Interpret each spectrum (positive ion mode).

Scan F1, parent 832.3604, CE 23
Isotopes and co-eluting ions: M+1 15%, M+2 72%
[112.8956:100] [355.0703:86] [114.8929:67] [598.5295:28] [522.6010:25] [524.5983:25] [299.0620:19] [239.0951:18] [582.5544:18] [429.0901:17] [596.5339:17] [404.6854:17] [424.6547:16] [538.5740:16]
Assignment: Likely siloxane background ion. tR 1.5 min.

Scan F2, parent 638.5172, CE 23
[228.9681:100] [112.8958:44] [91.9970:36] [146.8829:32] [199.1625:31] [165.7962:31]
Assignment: Likely inorganic or metal-containing ion. tR 1.8 min.

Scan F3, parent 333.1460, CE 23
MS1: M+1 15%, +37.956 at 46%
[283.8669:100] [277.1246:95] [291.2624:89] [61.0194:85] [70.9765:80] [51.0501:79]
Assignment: The ion is C17H26KO4+. Another ion of the same compound would help confirm this. tR 1.9 min.

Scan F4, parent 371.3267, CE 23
[268.2633:100][C17H34NO+] [126.9216:20] [93.8996:19] [58.0095:18] [268.0038:17] [194.1726:17]
Assignment: Ion formula probably C21H43N2O3+. The spectrum may be mixed. tR 3.0 min.

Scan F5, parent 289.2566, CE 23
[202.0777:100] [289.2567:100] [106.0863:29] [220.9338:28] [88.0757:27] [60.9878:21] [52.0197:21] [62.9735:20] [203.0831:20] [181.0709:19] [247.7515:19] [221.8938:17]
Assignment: The ion is C16H34NO3+. The selected precursor is its M+1 isotope peak. The spectrum may be mixed. tR 3.1 min.

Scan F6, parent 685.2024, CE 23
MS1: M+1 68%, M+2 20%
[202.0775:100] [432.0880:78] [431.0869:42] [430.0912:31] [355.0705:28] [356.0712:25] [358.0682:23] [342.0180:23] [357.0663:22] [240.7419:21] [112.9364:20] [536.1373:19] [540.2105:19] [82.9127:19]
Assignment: Likely siloxane background ion. A better scan would help confirm this. tR 3.1 min.

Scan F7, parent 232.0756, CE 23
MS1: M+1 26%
[232.0755:100][precursor] [105.0336:8][C7H5O+] [202.0658:3][C15H8N+ loss of CH2O] [197.0422:2] [65.0375:1] [203.0713:1] [161.0865:1] [173.9097:1]
Assignment: Ion formula probably C16H10NO+. tR 4.7 min.
Possible structures (probability): 30% Benzoxiquine, O=C(Oc1cccc2cccnc12)c1ccccc1 as [M+H-H2O]+; 4% benzo[a]carbazol-1-one, O=C1C=CC=c2ccc3c(c21)N=c1ccccc1=3 as [M+H]+; 3% indeno[2,1-c]quinolin-1-one, O=C1C=CC=c2ncc3c(c21)-c1ccccc1C=3 as [M+H]+; 63% something else

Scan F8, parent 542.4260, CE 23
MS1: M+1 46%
[89.0598:100][C4H9O2+] [133.0859:88][C6H13O3+] [177.1121:80][C8H17O4+] [228.9673:46] [115.9253:38] [310.8816:38] [289.1376:37]
Assignment: Ion formula probably C27H60NO9+. tR 4.8 min.
Possible structures for C27H56O9 [M+NH4]+ (probability): 20% CCCCCCCCCCCOCCOCCOCCOCCOCCOCCOCCOCCO; 80% something else

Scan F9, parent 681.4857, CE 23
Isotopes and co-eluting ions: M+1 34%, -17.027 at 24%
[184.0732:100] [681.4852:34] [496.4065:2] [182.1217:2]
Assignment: Ranked ion formulas (unconfirmed): C39H70O7P+ (70% of fragment height). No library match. tR 5.0 min.

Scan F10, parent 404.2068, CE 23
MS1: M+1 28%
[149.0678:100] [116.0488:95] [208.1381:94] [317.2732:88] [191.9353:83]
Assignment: Ion formula probably C22H30NO6+. Much of the strong signal is not assigned to this ion. tR 6.4 min.

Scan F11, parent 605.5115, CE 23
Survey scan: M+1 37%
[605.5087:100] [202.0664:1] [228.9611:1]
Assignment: Ion formula probably C36H70NaO5+. Another ion of the same compound would help confirm this. tR 8.6 min.

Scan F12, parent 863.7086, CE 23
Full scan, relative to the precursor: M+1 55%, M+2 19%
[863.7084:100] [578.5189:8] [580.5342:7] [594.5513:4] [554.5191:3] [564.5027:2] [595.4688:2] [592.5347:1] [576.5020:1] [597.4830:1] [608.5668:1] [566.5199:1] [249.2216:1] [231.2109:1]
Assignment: The ion is C54H96NaO6+. Another ion of the same compound would help confirm this. tR 11.6 min.

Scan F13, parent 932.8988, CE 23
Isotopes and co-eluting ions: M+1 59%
[102.1275:100][C6H16N+] [202.0777:48] [637.5984:30] [651.6159:17] [623.5833:16] [608.5636:14] [649.5998:11] [597.5667:11] [626.5172:10] [595.5532:10] [650.6087:10][C41H80NO4+] [728.3741:9] [747.0840:9] [622.5792:8]
Assignment: Ion formula probably C60H118NO5+. Another ion of the same compound would help confirm this. tR 12.8 min.

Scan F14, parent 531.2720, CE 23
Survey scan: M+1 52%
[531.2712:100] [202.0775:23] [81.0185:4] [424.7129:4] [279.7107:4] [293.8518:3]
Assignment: Ranked ion formulas (unconfirmed): C26H44O9P+ (55% of fragment height). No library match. tR 22.1 min.

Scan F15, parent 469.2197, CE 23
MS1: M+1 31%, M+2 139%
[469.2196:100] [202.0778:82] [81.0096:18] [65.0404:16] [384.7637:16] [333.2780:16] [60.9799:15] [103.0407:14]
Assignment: Ranked ion formulas (unconfirmed): C20H38O10P+ (40% of fragment height). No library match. tR 22.6 min.

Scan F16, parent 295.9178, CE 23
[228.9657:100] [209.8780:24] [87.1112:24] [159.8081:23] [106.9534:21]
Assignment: Likely inorganic or metal-containing ion. The spectrum may be mixed. tR 23.1 min.

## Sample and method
Species: Homo sapiens
Mass spectrometer: Thermo Orbitrap Exploris 240
Material: cultured fibroblast cells
Time: 72 hours post infection
Strain: HFF-hTERT fibroblasts
Treatment: mock infection
Sample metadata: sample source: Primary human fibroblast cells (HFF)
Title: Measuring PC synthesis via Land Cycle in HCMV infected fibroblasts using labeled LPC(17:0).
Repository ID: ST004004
